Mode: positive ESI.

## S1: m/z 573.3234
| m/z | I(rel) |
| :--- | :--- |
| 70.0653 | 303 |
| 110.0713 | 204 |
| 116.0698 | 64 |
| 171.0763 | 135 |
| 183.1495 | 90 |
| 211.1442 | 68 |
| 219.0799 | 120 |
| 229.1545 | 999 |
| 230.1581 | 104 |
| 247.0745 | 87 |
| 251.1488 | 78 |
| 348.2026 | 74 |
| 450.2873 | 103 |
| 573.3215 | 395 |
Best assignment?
Fragments with one fitting formula: 116.0698 C5H10NO2+, 70.0653 C4H8N+. Often a marker: 70.0653 (proline immonium); isomers are possible. RT = 7.5 min

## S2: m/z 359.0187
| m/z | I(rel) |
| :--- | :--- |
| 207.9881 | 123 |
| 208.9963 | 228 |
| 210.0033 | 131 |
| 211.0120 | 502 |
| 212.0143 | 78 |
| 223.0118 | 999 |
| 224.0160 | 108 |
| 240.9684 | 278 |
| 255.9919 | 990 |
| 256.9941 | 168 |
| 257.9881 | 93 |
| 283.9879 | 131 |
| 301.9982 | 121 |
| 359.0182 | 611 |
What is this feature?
Ion C13H15N2O4S3+, likely [M+H]+ of C13H14N2O4S3; structure open. Likely class: Carboxylic acids and derivatives. Estimated probability 0.82. RT = 7.5 min.
Assigned peaks: 207.9881 C9H6NOS2+; 210.0033 C9H8NOS2+; 255.9919 C10H10NOS3+; 257.9881 C9H8NO4S2+; 283.9879 C11H10NO2S3+ (loss of C2H5NO2); 301.9982 C11H12NO3S3+ (loss of C2H3NO); 359.0182 C13H15N2O4S3+ (precursor)

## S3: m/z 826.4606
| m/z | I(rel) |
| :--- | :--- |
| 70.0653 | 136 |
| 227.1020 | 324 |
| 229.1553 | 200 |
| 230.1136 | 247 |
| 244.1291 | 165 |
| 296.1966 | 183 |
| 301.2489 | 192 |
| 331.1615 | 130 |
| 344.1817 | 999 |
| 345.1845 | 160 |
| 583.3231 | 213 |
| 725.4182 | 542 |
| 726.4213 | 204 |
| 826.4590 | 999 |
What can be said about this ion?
Fragments with one fitting formula: 70.0653 C4H8N+. RT = 7.1 min

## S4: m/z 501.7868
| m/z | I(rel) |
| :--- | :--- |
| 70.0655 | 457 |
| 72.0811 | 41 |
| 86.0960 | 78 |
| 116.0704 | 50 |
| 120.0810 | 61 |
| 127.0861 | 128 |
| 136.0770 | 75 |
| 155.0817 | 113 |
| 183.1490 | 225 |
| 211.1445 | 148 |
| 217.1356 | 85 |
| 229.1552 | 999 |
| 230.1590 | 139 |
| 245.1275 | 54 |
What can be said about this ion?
Fragments with one fitting formula: 120.0810 C8H10N+, 116.0704 C5H10NO2+, 86.0960 C5H12N+, 70.0655 C4H8N+. Often a marker: 70.0655 (proline immonium); isomers are possible. RT = 7.6 min

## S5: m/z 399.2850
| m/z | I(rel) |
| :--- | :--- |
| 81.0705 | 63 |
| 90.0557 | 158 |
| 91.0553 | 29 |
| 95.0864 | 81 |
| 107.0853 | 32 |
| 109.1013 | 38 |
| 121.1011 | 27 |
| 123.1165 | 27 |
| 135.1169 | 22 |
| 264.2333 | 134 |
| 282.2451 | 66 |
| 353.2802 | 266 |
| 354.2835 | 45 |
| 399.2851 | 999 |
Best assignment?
Ion C21H39N2O5+, likely [M+H]+ of C21H38N2O5; structure open. Likely class: Carboxylic acids and derivatives. Estimated probability 0.77. RT = 7.4 min.
Assigned peaks: 81.0705 C6H9+; 90.0557 C3H8NO2+; 91.0553 C7H7+; 95.0864 C7H11+; 107.0853 C8H11+; 109.1013 C8H13+; 121.1011 C9H13+; 123.1165 C9H15+; 135.1169 C10H15+; 264.2333 C17H30NO+; 282.2451 C17H32NO2+; 353.2802 C20H37N2O3+ (loss of CH2O2); 399.2851 C21H39N2O5+ (precursor)

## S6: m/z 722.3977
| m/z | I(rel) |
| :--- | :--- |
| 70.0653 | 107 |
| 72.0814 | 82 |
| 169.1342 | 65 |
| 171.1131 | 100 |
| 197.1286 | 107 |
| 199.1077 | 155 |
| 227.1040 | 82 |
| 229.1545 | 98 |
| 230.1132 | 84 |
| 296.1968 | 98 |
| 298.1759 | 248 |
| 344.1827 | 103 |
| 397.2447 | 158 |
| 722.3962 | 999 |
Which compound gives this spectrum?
Fragments with one fitting formula: 72.0814 C4H10N+, 70.0653 C4H8N+. Often a marker: 70.0653 (proline immonium); isomers are possible. RT = 7.3 min

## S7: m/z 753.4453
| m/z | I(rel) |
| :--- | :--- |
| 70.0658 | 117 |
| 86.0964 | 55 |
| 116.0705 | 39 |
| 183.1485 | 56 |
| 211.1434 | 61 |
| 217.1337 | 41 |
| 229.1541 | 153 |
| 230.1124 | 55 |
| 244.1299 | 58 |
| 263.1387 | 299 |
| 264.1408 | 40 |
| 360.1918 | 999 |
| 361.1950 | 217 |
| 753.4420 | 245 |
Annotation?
Fragments with one fitting formula: 86.0964 C5H12N+, 70.0658 C4H8N+. RT = 7.3 min

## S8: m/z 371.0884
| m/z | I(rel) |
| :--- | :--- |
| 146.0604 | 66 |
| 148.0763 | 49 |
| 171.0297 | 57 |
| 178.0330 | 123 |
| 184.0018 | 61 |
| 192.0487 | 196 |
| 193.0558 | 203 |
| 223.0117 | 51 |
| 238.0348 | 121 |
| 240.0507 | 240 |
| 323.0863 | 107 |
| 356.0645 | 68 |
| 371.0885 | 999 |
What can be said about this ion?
Losses from the precursor: CH4S to 323.0863. Ranked ion formulas (unconfirmed): C15H19N2O7S+ 0.19. RT = 7.7 min

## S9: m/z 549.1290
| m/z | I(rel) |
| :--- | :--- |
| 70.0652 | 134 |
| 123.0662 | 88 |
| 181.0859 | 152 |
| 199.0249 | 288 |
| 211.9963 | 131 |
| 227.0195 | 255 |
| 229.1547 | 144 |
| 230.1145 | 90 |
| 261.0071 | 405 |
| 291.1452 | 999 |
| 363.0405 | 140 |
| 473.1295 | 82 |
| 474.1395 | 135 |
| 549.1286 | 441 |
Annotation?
Best ion formula, uncertain: C24H29N4O5S3+. Estimated probability 0.68. RT = 7.2 min.
Assigned peaks: 70.0652 C4H8N+; 181.0859 C10H13O3+; 549.1286 C24H29N4O5S3+ (precursor)

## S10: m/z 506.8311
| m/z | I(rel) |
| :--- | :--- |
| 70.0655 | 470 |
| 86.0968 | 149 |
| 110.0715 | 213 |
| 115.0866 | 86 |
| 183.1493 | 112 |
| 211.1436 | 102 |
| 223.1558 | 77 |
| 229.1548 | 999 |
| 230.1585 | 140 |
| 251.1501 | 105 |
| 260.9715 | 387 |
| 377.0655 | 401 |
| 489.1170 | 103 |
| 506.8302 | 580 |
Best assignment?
Fragments with one fitting formula: 115.0866 C5H11N2O+, 86.0968 C5H12N+, 70.0655 C4H8N+. Often a marker: 70.0655 (proline immonium); isomers are possible. RT = 7.2 min

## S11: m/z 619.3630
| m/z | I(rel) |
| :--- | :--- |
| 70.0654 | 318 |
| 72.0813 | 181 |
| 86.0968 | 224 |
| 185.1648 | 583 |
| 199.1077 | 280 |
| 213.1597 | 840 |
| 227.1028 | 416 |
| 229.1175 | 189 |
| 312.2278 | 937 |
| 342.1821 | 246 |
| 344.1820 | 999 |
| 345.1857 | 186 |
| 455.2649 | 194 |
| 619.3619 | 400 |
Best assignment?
Fragments with one fitting formula: 86.0968 C5H12N+, 72.0813 C4H10N+, 70.0654 C4H8N+. Often a marker: 86.0968 (leucine or isoleucine immonium), 70.0654 (proline immonium); isomers are possible. RT = 7.4 min

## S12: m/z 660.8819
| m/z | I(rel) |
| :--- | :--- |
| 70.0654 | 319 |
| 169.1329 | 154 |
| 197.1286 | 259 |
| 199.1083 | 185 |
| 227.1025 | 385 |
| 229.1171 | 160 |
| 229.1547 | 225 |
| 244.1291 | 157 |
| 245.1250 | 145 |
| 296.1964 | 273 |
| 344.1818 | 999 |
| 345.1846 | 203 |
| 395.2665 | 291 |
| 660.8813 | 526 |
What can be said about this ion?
Fragments with one fitting formula: 70.0654 C4H8N+. Often a marker: 70.0654 (proline immonium); isomers are possible. RT = 7.2 min

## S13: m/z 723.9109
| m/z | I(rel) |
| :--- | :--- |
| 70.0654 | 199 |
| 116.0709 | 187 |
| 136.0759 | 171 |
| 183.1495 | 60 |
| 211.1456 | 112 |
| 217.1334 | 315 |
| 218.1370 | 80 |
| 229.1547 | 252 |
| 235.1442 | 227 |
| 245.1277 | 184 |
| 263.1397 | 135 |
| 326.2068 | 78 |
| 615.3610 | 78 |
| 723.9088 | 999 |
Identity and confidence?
Fragments with one fitting formula: 116.0709 C5H10NO2+, 70.0654 C4H8N+. Often a marker: 70.0654 (proline immonium); isomers are possible. RT = 7.5 min

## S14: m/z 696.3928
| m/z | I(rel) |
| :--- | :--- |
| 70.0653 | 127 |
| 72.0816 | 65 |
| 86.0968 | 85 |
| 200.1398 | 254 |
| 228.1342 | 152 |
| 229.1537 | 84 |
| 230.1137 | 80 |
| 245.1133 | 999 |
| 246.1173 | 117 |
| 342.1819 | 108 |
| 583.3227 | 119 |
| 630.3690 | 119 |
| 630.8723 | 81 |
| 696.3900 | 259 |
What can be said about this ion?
Fragments with one fitting formula: 86.0968 C5H12N+, 72.0816 C4H10N+, 70.0653 C4H8N+. RT = 7.5 min

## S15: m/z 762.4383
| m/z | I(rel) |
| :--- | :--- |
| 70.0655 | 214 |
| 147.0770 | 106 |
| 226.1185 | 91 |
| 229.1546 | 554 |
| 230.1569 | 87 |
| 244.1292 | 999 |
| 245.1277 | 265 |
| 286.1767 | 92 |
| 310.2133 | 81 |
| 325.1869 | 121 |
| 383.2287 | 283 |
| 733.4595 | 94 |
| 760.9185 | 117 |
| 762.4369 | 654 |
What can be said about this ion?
Fragments with one fitting formula: 70.0655 C4H8N+. Often a marker: 70.0655 (proline immonium); isomers are possible. RT = 7.6 min

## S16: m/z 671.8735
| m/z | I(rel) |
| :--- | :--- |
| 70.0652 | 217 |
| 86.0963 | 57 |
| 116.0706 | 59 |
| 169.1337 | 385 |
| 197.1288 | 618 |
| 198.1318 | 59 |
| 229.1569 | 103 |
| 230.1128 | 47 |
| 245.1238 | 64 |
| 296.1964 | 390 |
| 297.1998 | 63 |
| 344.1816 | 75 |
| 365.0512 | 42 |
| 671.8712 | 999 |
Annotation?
Fragments with one fitting formula: 116.0706 C5H10NO2+, 86.0963 C5H12N+, 70.0652 C4H8N+. Often a marker: 70.0652 (proline immonium); isomers are possible. RT = 7.3 min

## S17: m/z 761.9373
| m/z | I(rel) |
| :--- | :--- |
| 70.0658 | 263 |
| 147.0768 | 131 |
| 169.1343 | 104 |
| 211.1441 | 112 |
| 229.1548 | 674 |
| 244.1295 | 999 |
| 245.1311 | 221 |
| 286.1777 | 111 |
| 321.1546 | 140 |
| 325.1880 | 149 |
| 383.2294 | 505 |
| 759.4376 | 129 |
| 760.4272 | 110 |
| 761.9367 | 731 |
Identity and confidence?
Fragments with one fitting formula: 70.0658 C4H8N+. Often a marker: 70.0658 (proline immonium); isomers are possible. RT = 7.6 min

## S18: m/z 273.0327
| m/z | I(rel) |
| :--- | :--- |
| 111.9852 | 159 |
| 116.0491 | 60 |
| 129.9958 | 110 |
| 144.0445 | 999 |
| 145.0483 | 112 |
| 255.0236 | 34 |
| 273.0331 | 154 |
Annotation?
[M+H]+ of C13H8N2O3S, probably Indolokine A5, O=C(O)c1csc(C(=O)c2c[nH]c3ccccc23)n1. Likely class: Indoles and derivatives. Estimated probability 0.74. RT = 7.6 min.
Chance of each structure for C13H8N2O3S [M+H]+: 0.74 Indolokine A5, O=C(O)c1csc(C(=O)c2c[nH]c3ccccc23)n1; 0.03 1H-indole-3-carbonyl 1,3-thiazole-4-carboxylate, O=C(OC(=O)c1c[nH]c2ccccc12)c1cscn1; 0.23 something else
Assigned peaks: 111.9852 C4H2NOS+; 116.0491 C8H6N+; 129.9958 C4H4NO2S+; 144.0445 C9H6NO+; 273.0331 C13H9N2O3S+ (precursor)

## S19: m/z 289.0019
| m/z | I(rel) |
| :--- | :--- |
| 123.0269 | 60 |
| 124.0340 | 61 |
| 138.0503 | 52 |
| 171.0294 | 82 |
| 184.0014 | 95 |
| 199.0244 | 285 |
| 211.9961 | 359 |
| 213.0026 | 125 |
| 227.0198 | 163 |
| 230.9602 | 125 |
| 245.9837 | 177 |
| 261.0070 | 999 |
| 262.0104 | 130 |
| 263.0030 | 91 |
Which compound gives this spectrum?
Ion C11H13O3S3+, likely [M+H]+ of C11H12O3S3; structure open. Estimated probability 0.84. RT = 7.5 min.
Chance of each structure for C11H14O4S3 [M+H-H2O]+: 0.11 CSc1c(O)c(SC)c(SC)c(O)c1CC(=O)O; 0.89 something else
Assigned peaks: 123.0269 C7H7S+; 171.0294 C8H11S2+; 199.0244 C9H11OS2+ (loss of C2H2O2S); 213.0026 C9H9O2S2+ (loss of C2H4OS); 227.0198 C10H11O2S2+ (loss of CH2OS); 230.9602 C8H7O2S3+ (loss of C3H6O); 261.0070 C10H13O2S3+ (loss of CO)

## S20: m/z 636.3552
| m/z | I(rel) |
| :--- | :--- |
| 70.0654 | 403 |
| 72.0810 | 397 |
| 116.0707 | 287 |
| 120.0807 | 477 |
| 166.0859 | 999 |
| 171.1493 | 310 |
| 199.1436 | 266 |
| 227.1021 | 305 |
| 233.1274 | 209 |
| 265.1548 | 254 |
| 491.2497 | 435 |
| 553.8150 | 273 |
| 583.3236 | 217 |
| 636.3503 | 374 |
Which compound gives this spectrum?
Best ion formula, uncertain: C30H54NO13+. The call may need more than this one scan. Estimated probability 0.64. RT = 7.5 min.
Assigned peaks: 70.0654 C4H8N+; 72.0810 C4H10N+; 116.0707 C5H10NO2+; 120.0807 C8H10N+; 166.0859 C9H12NO2+; 491.2497 C23H39O11+; 636.3503 C30H54NO13+ (precursor)

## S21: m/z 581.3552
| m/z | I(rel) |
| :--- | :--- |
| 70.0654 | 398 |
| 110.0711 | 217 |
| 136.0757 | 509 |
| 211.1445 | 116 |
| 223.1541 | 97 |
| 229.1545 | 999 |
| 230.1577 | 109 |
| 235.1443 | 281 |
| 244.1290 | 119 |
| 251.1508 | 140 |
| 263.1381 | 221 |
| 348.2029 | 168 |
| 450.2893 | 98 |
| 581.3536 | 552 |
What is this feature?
Fragments with one fitting formula: 70.0654 C4H8N+. Often a marker: 70.0654 (proline immonium); isomers are possible. RT = 7.4 min

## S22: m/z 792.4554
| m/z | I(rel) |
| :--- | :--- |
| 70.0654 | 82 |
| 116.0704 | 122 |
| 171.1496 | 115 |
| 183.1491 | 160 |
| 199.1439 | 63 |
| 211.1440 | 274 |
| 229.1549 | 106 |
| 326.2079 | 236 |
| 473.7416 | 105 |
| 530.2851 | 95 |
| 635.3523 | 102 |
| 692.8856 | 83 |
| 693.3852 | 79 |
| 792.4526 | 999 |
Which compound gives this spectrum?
Fragments with one fitting formula: 116.0704 C5H10NO2+, 70.0654 C4H8N+. Often a marker: 70.0654 (proline immonium); isomers are possible. RT = 7.2 min

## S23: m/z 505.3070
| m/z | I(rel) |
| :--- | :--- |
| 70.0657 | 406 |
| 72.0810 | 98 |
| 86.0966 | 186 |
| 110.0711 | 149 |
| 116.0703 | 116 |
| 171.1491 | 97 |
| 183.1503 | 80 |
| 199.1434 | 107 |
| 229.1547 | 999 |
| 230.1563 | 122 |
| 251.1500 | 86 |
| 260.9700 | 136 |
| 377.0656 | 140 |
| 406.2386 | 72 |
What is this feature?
Fragments with one fitting formula: 116.0703 C5H10NO2+, 86.0966 C5H12N+, 72.0810 C4H10N+, 70.0657 C4H8N+. Often a marker: 86.0966 (leucine or isoleucine immonium), 70.0657 (proline immonium); isomers are possible. Ranked ion formulas (unconfirmed): C28H45N2O4S+ 0.13. RT = 7.2 min

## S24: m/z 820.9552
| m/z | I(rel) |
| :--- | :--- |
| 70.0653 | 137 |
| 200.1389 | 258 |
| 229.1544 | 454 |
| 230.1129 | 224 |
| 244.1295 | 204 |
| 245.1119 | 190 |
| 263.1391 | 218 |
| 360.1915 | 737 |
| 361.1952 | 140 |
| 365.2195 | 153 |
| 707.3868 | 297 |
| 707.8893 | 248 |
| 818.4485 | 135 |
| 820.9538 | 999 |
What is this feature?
Fragments with one fitting formula: 70.0653 C4H8N+. Often a marker: 70.0653 (proline immonium); isomers are possible. RT = 7.4 min

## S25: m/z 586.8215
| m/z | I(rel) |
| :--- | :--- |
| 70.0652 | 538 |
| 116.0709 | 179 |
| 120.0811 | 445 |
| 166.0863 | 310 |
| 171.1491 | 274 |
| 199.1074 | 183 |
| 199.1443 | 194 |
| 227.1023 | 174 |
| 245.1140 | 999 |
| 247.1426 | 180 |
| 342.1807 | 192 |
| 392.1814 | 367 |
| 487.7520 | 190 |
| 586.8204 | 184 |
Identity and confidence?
Fragments with one fitting formula: 120.0811 C8H10N+, 116.0709 C5H10NO2+, 70.0652 C4H8N+. Often a marker: 120.0811 (phenylalanine immonium), 70.0652 (proline immonium); isomers are possible. RT = 7.2 min

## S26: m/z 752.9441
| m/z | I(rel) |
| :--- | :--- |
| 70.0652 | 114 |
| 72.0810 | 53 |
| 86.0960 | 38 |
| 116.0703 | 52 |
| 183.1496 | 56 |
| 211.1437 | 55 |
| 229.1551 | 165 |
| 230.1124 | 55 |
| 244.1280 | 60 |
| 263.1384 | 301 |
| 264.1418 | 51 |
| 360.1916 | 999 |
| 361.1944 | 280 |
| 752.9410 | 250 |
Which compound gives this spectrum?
Fragments with one fitting formula: 116.0703 C5H10NO2+, 72.0810 C4H10N+, 70.0652 C4H8N+. RT = 7.4 min

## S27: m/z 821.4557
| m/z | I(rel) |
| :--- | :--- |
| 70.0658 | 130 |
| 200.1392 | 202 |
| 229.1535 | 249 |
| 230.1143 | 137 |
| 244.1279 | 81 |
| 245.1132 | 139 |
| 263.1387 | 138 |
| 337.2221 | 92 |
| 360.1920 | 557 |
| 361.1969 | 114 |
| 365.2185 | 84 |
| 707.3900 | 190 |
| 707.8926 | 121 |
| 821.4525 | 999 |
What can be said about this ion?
Fragments with one fitting formula: 70.0658 C4H8N+. Often a marker: 70.0658 (proline immonium); isomers are possible. RT = 7.4 min

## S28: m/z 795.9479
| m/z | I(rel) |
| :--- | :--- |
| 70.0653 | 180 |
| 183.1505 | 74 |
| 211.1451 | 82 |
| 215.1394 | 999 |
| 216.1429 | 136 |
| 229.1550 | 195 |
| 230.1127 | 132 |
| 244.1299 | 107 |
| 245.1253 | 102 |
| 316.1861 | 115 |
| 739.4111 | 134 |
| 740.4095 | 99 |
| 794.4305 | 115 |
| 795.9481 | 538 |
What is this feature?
Fragments with one fitting formula: 70.0653 C4H8N+. Often a marker: 70.0653 (proline immonium); isomers are possible. RT = 7.4 min

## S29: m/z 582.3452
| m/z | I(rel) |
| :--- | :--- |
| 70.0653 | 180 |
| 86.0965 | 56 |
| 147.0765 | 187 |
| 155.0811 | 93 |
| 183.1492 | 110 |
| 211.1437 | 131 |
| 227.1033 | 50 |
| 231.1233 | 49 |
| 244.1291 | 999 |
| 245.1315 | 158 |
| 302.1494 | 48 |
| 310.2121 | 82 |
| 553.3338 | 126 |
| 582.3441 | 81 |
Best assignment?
Fragments with one fitting formula: 86.0965 C5H12N+, 70.0653 C4H8N+. Often a marker: 70.0653 (proline immonium); isomers are possible. RT = 7.2 min

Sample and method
Sample origin: Burkholderia
Mass spectrometer: impact
Sample: time: 24 h; extract: solid-phase extraction; strain: Burkholderia cenocepacia J2315; medium: LB
Title: Burkholderia trimethoprim LB
Tags: Burkholderia, Trimethoprim
